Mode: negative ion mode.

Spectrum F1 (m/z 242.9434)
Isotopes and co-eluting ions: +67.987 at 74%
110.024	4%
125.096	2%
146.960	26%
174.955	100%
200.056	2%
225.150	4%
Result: Likely inorganic or metal-containing ion. A better scan would help confirm this. Observed at 3.8 min. Collision energy 25.

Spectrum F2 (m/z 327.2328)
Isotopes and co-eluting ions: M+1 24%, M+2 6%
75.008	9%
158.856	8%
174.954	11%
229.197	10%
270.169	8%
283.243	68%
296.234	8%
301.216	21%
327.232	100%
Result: Tentatively the lipid FA 22:6 (C22H32O2, [M-H]-). A better scan would help confirm this. Observed at 3.8 min. Collision energy 25.
Peaks:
  327.232: C22H31O2- (precursor)
  301.216: C20H29O2-
  283.243: C21H31-

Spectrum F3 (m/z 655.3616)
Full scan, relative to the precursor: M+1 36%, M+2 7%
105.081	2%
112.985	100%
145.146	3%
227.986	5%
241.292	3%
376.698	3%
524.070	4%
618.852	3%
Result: Tentative composition C31H56N2NaO9S-. This ion alone may not settle the call. Observed at 3.8 min. Collision energy 25.
Peaks:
  112.985: C2H2NaO4-

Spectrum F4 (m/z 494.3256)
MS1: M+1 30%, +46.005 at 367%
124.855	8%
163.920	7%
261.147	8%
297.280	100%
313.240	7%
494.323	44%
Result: Tentatively the lipid LPE 19:0 (C24H50NO7P, [M-H]-). Observed at 3.8 min. Collision energy 25.
Peaks:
  494.323: C24H49NO7P- (precursor)
  297.280: C19H37O2-

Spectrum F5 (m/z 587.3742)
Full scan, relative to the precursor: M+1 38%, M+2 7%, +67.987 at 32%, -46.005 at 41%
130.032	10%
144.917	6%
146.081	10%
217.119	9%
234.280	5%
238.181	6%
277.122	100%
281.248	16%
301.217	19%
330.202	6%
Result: Tentative composition C30H55N2O7S-. Observed at 3.8 min. Collision energy 25.
Peaks:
  301.217: C20H29O2-
  281.248: C18H33O2-
  277.122: C11H21N2O4S-
  238.181: C14H24NO2-
  217.119: C9H17N2O4-
  146.081: C6H12NO3-

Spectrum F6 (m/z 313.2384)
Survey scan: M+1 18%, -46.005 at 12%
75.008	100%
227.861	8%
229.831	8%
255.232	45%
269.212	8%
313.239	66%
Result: Tentative composition C18H33O4-. Observed at 3.9 min. Collision energy 25.

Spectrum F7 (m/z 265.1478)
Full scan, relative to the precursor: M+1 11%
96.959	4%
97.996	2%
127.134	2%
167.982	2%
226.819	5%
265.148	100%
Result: Ion formula C12H25O4S-; adduct and structure open. A better scan would help confirm this. Observed at 3.9 min. Collision energy 25.

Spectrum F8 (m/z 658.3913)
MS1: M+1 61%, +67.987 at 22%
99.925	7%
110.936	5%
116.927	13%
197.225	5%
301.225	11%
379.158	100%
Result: Formula candidates: C44H52NO4- (56% of fragment height). Observed at 3.9 min. Collision energy 25.

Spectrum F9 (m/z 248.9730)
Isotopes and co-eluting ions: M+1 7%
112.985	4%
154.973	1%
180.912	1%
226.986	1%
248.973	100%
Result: Likely inorganic or metal-containing ion. Observed at 3.9 min. Collision energy 25.

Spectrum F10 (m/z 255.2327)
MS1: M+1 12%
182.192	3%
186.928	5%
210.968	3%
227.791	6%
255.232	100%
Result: Tentative composition C16H31O2-. A better scan would help confirm this. Observed at 3.9 min. Collision energy 25.

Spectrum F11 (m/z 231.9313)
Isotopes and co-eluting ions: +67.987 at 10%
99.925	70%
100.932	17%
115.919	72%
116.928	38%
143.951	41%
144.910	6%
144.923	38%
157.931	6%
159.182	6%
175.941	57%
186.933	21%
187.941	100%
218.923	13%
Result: Likely inorganic or metal-containing ion. Observed at 3.9 min. Collision energy 25.

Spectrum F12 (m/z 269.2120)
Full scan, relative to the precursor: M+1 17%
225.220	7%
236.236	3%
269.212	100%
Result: Tentative composition C16H29O3-. A better scan would help confirm this. Observed at 3.9 min. Collision energy 25.

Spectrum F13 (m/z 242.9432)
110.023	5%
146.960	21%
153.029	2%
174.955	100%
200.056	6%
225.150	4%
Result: Likely inorganic or metal-containing ion. A better scan would help confirm this. The spectrum may be mixed. Observed at 3.9 min. Collision energy 25.

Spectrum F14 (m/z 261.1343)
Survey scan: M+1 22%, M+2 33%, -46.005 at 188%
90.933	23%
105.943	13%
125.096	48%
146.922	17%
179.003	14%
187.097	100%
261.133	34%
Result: Tentative composition C12H21O6-. Observed at 4.0 min. Collision energy 25.

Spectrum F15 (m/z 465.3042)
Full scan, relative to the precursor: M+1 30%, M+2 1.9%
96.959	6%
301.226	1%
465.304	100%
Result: Ion formula C27H45O4S-; adduct and structure open. A better scan would help confirm this. Observed at 4.0 min. Collision energy 25.

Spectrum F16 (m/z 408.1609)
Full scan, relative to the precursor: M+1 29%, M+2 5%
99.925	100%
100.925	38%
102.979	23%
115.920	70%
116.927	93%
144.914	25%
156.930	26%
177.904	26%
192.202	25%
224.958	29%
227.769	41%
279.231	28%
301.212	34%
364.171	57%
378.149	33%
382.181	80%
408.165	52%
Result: Likely iron adduct ion: FeC17H35NO4Cl-. Observed at 4.0 min. Collision energy 25.

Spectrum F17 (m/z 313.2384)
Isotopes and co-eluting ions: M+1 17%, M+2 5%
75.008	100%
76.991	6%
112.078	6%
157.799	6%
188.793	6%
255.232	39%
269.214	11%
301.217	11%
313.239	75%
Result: Tentative composition C18H33O4-. A better scan would help confirm this. Observed at 4.0 min. Collision energy 25.

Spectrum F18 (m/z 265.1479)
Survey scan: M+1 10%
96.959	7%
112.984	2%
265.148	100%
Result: Tentative composition C12H25O4S-. A better scan would help confirm this. Observed at 4.0 min. Collision energy 25.

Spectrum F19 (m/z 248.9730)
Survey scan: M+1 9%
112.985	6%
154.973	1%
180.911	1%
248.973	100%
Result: Likely inorganic or metal-containing ion. A better scan would help confirm this. Observed at 4.0 min. Collision energy 25.

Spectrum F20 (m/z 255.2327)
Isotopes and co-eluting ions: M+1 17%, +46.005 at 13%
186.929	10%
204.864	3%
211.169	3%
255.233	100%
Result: Likely inorganic or metal-containing ion. A better scan would help confirm this. Observed at 4.0 min. Collision energy 25.

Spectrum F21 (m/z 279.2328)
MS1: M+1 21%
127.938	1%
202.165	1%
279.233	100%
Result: Tentative composition C18H31O2-. A better scan would help confirm this. Observed at 4.0 min. Collision energy 25.

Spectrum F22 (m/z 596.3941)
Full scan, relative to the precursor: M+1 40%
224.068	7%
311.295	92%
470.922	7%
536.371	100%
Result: Tentatively the lipid LPC 20:0 (C28H58NO7P, [M+HCOO]-). Observed at 4.0 min. Collision energy 25.
Peaks:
  536.371: C27H55NO7P-
  311.295: C20H39O2-

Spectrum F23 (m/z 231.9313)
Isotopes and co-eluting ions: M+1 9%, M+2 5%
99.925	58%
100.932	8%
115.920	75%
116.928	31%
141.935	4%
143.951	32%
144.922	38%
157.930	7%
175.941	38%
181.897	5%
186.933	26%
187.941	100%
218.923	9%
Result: Likely inorganic or metal-containing ion. Observed at 4.0 min. Collision energy 25.

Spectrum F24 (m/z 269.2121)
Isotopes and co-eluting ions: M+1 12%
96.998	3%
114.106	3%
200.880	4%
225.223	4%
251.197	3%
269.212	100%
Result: Tentative composition C16H29O3-. Observed at 4.0 min. Collision energy 25.

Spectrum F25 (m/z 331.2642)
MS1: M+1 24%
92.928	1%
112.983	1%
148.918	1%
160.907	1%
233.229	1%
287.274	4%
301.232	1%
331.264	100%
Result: Likely formula C22H36O2 ([M-H]-, ion C22H35O2-). Observed at 4.0 min. Collision energy 25.

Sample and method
Source: Mus musculus
Mass spectrometer: Thermo Q Exactive Plus Orbitrap
Preparation in this study: Liver lipids extracted by MTBE/methanol/water, dried under nitrogen; reversed-phase C18 UPLC; Q Exactive Plus, positive and negative ESI, MS1 200-1800, HCD MS2; LipidSearch identification.
Genotype: wild type
Method: negative mode, reversed phase C18
Time: 3 h NAC
Material: liver
Treatment: 24 h fasting then N-acetylcysteine
Dataset: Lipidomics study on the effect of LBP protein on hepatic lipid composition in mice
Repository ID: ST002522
